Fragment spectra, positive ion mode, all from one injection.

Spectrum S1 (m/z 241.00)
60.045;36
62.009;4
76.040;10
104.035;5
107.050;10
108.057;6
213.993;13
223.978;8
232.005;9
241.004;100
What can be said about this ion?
Formula: undetermined. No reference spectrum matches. RT 211 s.

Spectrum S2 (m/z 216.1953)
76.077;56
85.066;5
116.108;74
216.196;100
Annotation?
Small ions: 85.066 C5H9O+, 76.077 C3H10NO+. Formula: undetermined. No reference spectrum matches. RT 218 s.

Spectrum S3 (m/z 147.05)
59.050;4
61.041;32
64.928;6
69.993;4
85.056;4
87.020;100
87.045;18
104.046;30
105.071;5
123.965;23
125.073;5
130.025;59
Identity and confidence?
Small ions: 87.045 C4H7O2+. Formula: undetermined. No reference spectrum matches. RT 218 s.

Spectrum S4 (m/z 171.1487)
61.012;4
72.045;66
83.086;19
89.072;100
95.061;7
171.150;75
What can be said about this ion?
Small ions: 89.072 C3H9N2O+, 83.086 C6H11+, 72.045 C3H6NO+. Formula: undetermined. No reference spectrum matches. RT 219 s.

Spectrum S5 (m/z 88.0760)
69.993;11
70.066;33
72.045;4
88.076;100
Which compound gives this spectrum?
Small ions: 72.045 C3H6NO+, 70.066 C4H8N+. Formula: undetermined. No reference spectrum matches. RT 220 s.

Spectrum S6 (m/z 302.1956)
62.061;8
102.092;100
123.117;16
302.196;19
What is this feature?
Small ions: 123.117 C9H15+, 62.061 C2H8NO+. Formula: undetermined. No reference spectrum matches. RT 222 s.

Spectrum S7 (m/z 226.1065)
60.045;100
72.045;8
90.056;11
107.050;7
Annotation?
Small ions: 90.056 C3H8NO2+, 72.045 C3H6NO+, 60.045 C2H6NO+. Formula: undetermined. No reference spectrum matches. RT 222 s.

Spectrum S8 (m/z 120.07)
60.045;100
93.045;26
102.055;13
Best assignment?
Formula: undetermined. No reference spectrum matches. RT 227 s.

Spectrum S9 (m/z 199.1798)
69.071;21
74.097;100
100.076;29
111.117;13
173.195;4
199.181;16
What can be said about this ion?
Small ions: 111.117 C8H15+, 74.097 C4H12N+, 69.071 C5H9+. Formula: undetermined. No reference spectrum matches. RT 228 s.

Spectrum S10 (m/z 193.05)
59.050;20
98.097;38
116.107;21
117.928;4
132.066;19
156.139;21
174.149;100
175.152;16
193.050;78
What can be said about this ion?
Small ions: 132.066 C5H10NO3+, 59.050 C3H7O+. Formula: undetermined. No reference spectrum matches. RT 230 s.

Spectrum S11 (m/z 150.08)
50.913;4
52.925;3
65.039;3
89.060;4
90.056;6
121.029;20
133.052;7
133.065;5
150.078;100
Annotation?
Formula: undetermined. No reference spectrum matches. RT 236 s.

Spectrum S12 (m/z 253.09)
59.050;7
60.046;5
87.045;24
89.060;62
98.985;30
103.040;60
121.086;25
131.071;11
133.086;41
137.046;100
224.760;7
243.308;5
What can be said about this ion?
Small ions: 121.086 C5H13O3+, 103.040 C4H7O3+, 89.060 C4H9O2+, 87.045 C4H7O2+, 59.050 C3H7O+. Formula: undetermined. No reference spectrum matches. RT 238 s.

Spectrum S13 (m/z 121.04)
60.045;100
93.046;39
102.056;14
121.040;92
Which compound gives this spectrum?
Formula: undetermined. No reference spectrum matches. RT 239 s.

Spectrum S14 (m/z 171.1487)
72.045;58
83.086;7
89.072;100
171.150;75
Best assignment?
Small ions: 89.072 C3H9N2O+, 83.086 C6H11+, 72.045 C3H6NO+. Formula: undetermined. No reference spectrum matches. RT 240 s.

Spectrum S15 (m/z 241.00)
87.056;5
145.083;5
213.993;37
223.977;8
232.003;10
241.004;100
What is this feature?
Formula: undetermined. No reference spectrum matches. RT 242 s.

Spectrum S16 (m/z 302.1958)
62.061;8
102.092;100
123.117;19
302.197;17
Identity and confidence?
Small ions: 123.117 C9H15+, 62.061 C2H8NO+. Formula: undetermined. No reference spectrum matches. RT 243 s.

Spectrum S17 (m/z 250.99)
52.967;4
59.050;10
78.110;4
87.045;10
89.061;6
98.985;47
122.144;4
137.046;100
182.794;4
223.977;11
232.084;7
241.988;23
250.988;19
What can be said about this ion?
Likely inorganic or metal-containing ion. A better scan would help confirm this. Confidence 0.78. RT 245 s.

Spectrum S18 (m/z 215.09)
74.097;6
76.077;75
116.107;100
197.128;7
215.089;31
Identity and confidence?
Small ions: 76.077 C3H10NO+. Formula: undetermined. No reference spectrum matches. RT 249 s.

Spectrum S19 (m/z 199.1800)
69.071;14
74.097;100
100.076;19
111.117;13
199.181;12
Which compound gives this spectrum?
Small ions: 111.117 C8H15+, 74.097 C4H12N+, 69.071 C5H9+. Formula: undetermined. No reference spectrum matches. RT 250 s.

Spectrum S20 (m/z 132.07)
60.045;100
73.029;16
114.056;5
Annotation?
Formula: undetermined. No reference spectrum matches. RT 252 s.

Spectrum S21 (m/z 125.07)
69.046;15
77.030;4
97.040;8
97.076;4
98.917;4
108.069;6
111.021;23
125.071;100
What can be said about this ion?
Small ions: 97.076 C5H9N2+, 97.040 C4H5N2O+, 69.046 C3H5N2+. Formula: undetermined. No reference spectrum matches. RT 257 s.

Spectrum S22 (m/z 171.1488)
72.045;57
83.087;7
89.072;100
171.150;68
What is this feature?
Small ions: 89.072 C3H9N2O+, 83.087 C6H11+, 72.045 C3H6NO+. Formula: undetermined. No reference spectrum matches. RT 261 s.

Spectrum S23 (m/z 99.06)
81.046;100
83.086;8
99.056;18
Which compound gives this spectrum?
Formula: undetermined. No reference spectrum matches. RT 262 s.

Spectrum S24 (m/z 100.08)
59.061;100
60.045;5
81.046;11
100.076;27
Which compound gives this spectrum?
Formula: undetermined. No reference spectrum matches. RT 264 s.

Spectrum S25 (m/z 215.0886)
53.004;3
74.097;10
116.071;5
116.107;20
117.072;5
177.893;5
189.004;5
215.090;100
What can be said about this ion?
Formula: undetermined. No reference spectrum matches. RT 270 s.

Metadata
Species: Geodermatophilaceae_bacterium
MS platform: Q Exactive
Preparation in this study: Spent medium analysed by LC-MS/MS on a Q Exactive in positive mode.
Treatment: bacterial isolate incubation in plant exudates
Method: Q Exactive, positive mode, LC-MS/MS
Strain: URHA0031
Material: spent medium
Data set: Avena isolates exudates uptake
Repository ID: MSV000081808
